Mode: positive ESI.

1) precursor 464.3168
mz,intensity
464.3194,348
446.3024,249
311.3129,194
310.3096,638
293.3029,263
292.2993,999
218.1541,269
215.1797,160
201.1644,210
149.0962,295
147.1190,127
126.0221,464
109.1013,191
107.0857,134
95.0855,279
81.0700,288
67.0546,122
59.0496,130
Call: Likely the lipid LPE O-18:2 (C23H46NO6P, [M+H]+). Estimated probability 0.83. Retention 320 s.
Annotated peaks: 59.0496 C3H7O+; 67.0546 C5H7+; 81.0700 C6H9+; 95.0855 C7H11+; 107.0857 C8H11+; 109.1013 C8H13+; 149.0962 C10H13O+; 201.1644 C15H21+; 215.1797 C16H23+; 218.1541 C14H20NO+; 292.2993 C20H38N+ loss of C3H9O6P; 310.3096 C20H40NO+ loss of C3H7O5P; 446.3024 C23H45NO5P+ loss of H2O

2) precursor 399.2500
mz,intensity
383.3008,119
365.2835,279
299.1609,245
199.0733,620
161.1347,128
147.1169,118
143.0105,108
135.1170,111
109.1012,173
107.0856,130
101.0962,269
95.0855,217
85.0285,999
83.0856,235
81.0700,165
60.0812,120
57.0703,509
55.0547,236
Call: Likely Tri(butoxyethyl)phosphate, CCCCOCCOP(=O)(OCCOCCCC)OCCOCCCC (C18H39O7P, [M+H]+). Estimated probability 0.85. Retention 320 s.
Annotated peaks: 55.0547 C4H7+; 57.0703 C4H9+ from *CCCC; 81.0700 C6H9+; 83.0856 C6H11+; 85.0285 C4H5O2+; 95.0855 C7H11+; 101.0962 C6H13O+ from *CCOCCCC; 107.0856 C8H11+; 109.1012 C8H13+; 135.1170 C10H15+; 143.0105 C2H8O5P+; 147.1169 C11H15+; 199.0733 C6H16O5P+; 299.1609 C12H28O6P+ from *OP(=O)(OCCOCCCC)OCCOCCCC
Candidates for C18H39O7P [M+H]+, with the chance of each: 85% Tri(butoxyethyl)phosphate, CCCCOCCOP(=O)(OCCOCCCC)OCCOCCCC; 15% not listed

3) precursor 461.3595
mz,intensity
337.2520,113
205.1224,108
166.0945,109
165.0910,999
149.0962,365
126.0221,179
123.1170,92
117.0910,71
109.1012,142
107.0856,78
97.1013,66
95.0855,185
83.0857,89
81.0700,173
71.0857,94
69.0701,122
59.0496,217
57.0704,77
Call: Likely formula C29H48O4 ([M+H]+, ion C29H49O4+). Likely class: Prenol lipids. Estimated probability 0.87. Retention 321 s.
Annotated peaks: 57.0704 C4H9+; 59.0496 C3H7O+; 69.0701 C5H9+; 71.0857 C5H11+; 81.0700 C6H9+; 83.0857 C6H11+; 95.0855 C7H11+; 97.1013 C7H13+; 107.0856 C8H11+; 109.1012 C8H13+; 117.0910 C6H13O2+; 123.1170 C9H15+; 149.0962 C10H13O+; 165.0910 C10H13O2+; 205.1224 C13H17O2+
Candidates for C29H48O4 [M+H]+, with the chance of each: 25% 13'-carboxy-alpha-tocopherol, Cc1c(C)c2c(c(C)c1O)CCC(C)(CCCC(C)CCCC(C)CCCC(C)C(=O)O)O2; 4% CC(=CCCC(C)(O)CCc1c(C)c(O)c(C)c(C)c1O)CCC=C(C)CCCC(C)(C)O; 71% not listed

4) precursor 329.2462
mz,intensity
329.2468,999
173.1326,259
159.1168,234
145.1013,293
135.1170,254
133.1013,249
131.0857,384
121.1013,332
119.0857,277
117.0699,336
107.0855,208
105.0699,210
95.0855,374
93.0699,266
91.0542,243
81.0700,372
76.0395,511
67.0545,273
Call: Composition C22H33O2+; not identified further. Estimated probability 1.00. Retention 321 s.
Annotated peaks: 67.0545 C5H7+; 81.0700 C6H9+; 91.0542 C7H7+; 93.0699 C7H9+; 95.0855 C7H11+; 105.0699 C8H9+; 107.0855 C8H11+; 117.0699 C9H9+; 119.0857 C9H11+; 121.1013 C9H13+; 131.0857 C10H11+ loss of C12H22O2; 133.1013 C10H13+ loss of C12H20O2; 135.1170 C10H15+ loss of C12H18O2; 145.1013 C11H13+ loss of C11H20O2; 159.1168 C12H15+ loss of C10H18O2; 173.1326 C13H17+ loss of C9H16O2; 329.2468 precursor

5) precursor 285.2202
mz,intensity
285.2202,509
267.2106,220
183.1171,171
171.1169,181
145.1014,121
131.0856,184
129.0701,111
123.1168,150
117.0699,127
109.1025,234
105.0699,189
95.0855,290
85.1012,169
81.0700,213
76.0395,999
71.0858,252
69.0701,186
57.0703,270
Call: Composition C18H30NaO+; not identified further. Another ion of the same compound would help confirm this. Estimated probability 0.95. Retention 322 s.
Annotated peaks: 57.0703 C4H9+; 69.0701 C5H9+; 71.0858 C5H11+; 81.0700 C6H9+; 85.1012 C6H13+; 95.0855 C7H11+ loss of C11H19NaO; 105.0699 C8H9+ loss of C10H21NaO; 117.0699 C9H9+ loss of C9H21NaO; 123.1168 C9H15+ loss of C9H15NaO; 131.0856 C10H11+ loss of C8H19NaO; 145.1014 C11H13+ loss of C7H17NaO; 285.2202 precursor

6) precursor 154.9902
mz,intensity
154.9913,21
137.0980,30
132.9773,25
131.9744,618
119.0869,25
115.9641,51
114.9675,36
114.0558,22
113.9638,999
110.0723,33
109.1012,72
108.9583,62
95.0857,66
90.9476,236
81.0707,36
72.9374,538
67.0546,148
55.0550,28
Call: Likely inorganic or metal-containing ion. Estimated probability 0.80. Retention 322 s.

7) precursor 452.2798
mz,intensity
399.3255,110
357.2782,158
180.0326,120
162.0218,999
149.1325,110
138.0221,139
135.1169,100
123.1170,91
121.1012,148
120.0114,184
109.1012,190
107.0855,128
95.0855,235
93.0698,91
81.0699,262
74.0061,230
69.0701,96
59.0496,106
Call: Likely formula C23H43NO4S ([M+Na]+, ion C23H43NNaO4S+). Another ion of the same compound would help confirm this. Estimated probability 0.72. Retention 322 s.
Annotated peaks: 59.0496 C3H7O+; 69.0701 C5H9+; 74.0061 C2H4NS+; 81.0699 C6H9+; 93.0698 C7H9+; 95.0855 C7H11+; 107.0855 C8H11+; 109.1012 C8H13+; 120.0114 C3H6NO2S+; 121.1012 C9H13+; 123.1170 C9H15+; 135.1169 C10H15+; 138.0221 C3H8NO3S+; 149.1325 C11H17+; 162.0218 C5H8NO3S+; 180.0326 C5H10NO4S+; 357.2782 C22H38NaO2+ loss of CH5NO2S

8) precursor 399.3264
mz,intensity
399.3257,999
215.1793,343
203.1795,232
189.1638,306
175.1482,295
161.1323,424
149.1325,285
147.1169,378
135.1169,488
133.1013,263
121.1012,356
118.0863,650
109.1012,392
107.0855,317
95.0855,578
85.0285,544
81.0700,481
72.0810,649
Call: Composition C27H43O2+; not identified further. Likely class: Steroids and steroid derivatives. Estimated probability 0.95. Retention 323 s.
Annotated peaks: 81.0700 C6H9+; 85.0285 C4H5O2+; 95.0855 C7H11+; 107.0855 C8H11+; 109.1012 C8H13+; 121.1012 C9H13+; 133.1013 C10H13+; 135.1169 C10H15+; 147.1169 C11H15+; 149.1325 C11H17+; 161.1323 C12H17+; 175.1482 C13H19+; 189.1638 C14H21+; 203.1795 C15H23+ loss of C12H20O2; 215.1793 C16H23+ loss of C11H20O2; 399.3257 precursor
Candidates, with the chance of each: 11% 3-hydroxy-5-cholestenoic acid, CC(CCCC(C)C1CCC2C3CC=C4CC(O)CCC4(C)C3CCC12C)C(=O)O as [M+H-H2O]+; 8% 3beta,7beta-Dihydroxy-5beta-cholestan-26-oic acid, CC(CCCC(C)C1CCC2C3C(O)CC4CC(O)CCC4(C)C3CCC12C)C(=O)O as [M+H-2H2O]+; 3% CC(CCC(O)C(C)C(=O)O)C1CCC2C3CCC4CC(O)CCC4(C)C3CCC12C as [M+H-2H2O]+; 78% not listed

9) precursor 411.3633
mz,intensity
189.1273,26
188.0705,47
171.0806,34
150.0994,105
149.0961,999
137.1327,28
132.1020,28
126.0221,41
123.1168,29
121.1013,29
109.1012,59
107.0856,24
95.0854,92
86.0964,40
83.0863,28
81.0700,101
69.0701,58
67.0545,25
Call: Fragments with one fitting formula: 109.1012 C8H13+, 95.0854 C7H11+, 81.0700 C6H9+, 69.0701 C5H9+. Ranked ion formulas (unconfirmed): C29H47O+ (score 0.30, explains 74%). Retention 323 s.

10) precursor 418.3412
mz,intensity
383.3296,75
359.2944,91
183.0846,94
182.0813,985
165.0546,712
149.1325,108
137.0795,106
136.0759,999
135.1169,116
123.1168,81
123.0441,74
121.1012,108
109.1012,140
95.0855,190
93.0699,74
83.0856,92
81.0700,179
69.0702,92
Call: Fragments with one fitting formula: 149.1325 C11H17+, 135.1169 C10H15+, 123.1168 C9H15+, 121.1012 C9H13+, 109.1012 C8H13+, 95.0855 C7H11+, 93.0699 C7H9+, 83.0856 C6H11+, 81.0700 C6H9+, 69.0702 C5H9+. Retention 325 s.

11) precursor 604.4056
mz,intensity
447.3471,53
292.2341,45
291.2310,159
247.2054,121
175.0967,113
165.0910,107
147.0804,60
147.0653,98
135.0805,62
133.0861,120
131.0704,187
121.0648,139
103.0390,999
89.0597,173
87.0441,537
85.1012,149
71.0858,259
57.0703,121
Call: Tentatively CCCCCCCCCc1ccc(OCCOCCOCCOCCOCCOCCOCCOCC(=O)O)cc1 or a related isomer (C31H54O10, [M+NH4]+). Likely class: Phenol ethers. Estimated probability 0.52. Retention 326 s.
Annotated peaks: 57.0703 C4H9+; 71.0858 C5H11+; 85.1012 C6H13+; 87.0441 C4H7O2+; 89.0597 C4H9O2+; 103.0390 C4H7O3+; 121.0648 C8H9O+; 131.0704 C6H11O3+; 133.0861 C6H13O3+; 135.0805 C9H11O+; 147.0653 C6H11O4+; 147.0804 C10H11O+; 165.0910 C10H13O2+; 175.0967 C8H15O4+; 247.2054 C17H27O+; 291.2310 C19H31O2+; 447.3471 C28H47O4+ loss of C3H11NO6
Candidates for C31H54O10 [M+NH4]+, with the chance of each: 39% CCCCCCCCCc1ccc(OCCOCCOCCOCCOCCOCCOCCOCC(=O)O)cc1; 5% CCC(C)CCC(CC)c1ccc(OCCOCCOCCOCCOCCOCCOCCOCC(=O)O)cc1; 3% CCCCCCC(C)(C)c1ccc(OCCOCCOCCOCCOCCOCCOCCOCC(=O)O)cc1 (in silico); 53% not listed

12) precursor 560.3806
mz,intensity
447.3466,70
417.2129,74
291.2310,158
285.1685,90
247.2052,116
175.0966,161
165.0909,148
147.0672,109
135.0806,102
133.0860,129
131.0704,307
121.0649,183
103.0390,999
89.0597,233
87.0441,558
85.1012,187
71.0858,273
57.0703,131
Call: Tentatively CCCCCCCCCc1ccc(OCCOCCOCCOCCOCCOCCOCC(=O)O)cc1 or a related isomer (C29H50O9, [M+NH4]+). Estimated probability 0.52. Retention 327 s.
Annotated peaks: 57.0703 C4H9+; 71.0858 C5H11+; 85.1012 C6H13+; 87.0441 C4H7O2+; 89.0597 C4H9O2+; 103.0390 C4H7O3+; 121.0649 C8H9O+; 131.0704 C6H11O3+; 133.0860 C6H13O3+; 135.0806 C9H11O+; 165.0909 C10H13O2+; 175.0966 C8H15O4+; 247.2052 C17H27O+; 285.1685 C15H25O5+; 291.2310 C19H31O2+; 417.2129 C20H33O9+ loss of C9H21N; 447.3466 C28H47O4+ loss of CH7NO5
Candidates for C29H50O9 [M+NH4]+, with the chance of each: 36% CCCCCCCCCc1ccc(OCCOCCOCCOCCOCCOCCOCC(=O)O)cc1; 8% CCC(C)CCC(CC)c1ccc(OCCOCCOCCOCCOCCOCCOCC(=O)O)cc1; 56% not listed

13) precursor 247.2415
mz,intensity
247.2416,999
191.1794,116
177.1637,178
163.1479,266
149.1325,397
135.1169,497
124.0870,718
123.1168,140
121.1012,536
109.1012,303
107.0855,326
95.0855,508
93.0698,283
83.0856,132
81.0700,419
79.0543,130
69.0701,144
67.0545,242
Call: Composition C18H31+; not identified further. Estimated probability 1.00. Retention 328 s.
Annotated peaks: 67.0545 C5H7+ loss of C13H24; 69.0701 C5H9+ loss of C13H22; 79.0543 C6H7+ loss of C12H24; 81.0700 C6H9+ loss of C12H22; 83.0856 C6H11+ loss of C12H20; 93.0698 C7H9+ loss of C11H22; 95.0855 C7H11+ loss of C11H20; 107.0855 C8H11+ loss of C10H20; 109.1012 C8H13+ loss of C10H18; 121.1012 C9H13+ loss of C9H18; 123.1168 C9H15+ loss of C9H16; 135.1169 C10H15+ loss of C8H16; 149.1325 C11H17+ loss of C7H14; 163.1479 C12H19+ loss of C6H12; 177.1637 C13H21+ loss of C5H10; 191.1794 C14H23+ loss of C4H8; 247.2416 precursor

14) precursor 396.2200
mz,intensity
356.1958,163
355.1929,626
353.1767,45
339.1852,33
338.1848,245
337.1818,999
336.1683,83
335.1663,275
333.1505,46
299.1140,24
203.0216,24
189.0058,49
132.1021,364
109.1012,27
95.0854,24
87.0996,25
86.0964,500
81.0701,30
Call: Ranked ion formulas (unconfirmed): C21H34NO4S+ (score 0.76, explains 74%). The first would be C21H33NO4S as [M+H]+. Under C21H34NO4S+: main product ions: 355.1929 C19H31O4S+, 353.1767 C19H29O4S+, 337.1818 C19H29O3S+, 335.1663 C19H27O3S+, 333.1505 C19H25O3S+, 132.1021 C6H14NO2+, 86.0964 C5H12N+. Retention 329 s.

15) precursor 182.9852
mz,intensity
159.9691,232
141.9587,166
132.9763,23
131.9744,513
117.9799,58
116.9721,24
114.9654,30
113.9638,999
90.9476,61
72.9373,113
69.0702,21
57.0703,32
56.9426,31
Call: Likely inorganic or metal-containing ion. Estimated probability 0.80. Retention 329 s.

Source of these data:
Organism: Mus musculus
Acquired on: Q-Exactive
Preparation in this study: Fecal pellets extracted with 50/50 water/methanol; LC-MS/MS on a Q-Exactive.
This injection: dose: 8 weeks; treatment: intermittent hypoxia (IHH); material: feces; extract: 50/50 water/methanol; cage: 1; time: collection 6; latitude and longitude as deposited: 32.84 N, 117.26 W; medium: high-fat diet; genotype: LDLR knockout; setting: In chamber
Study: Mouse Fecal Metabolites
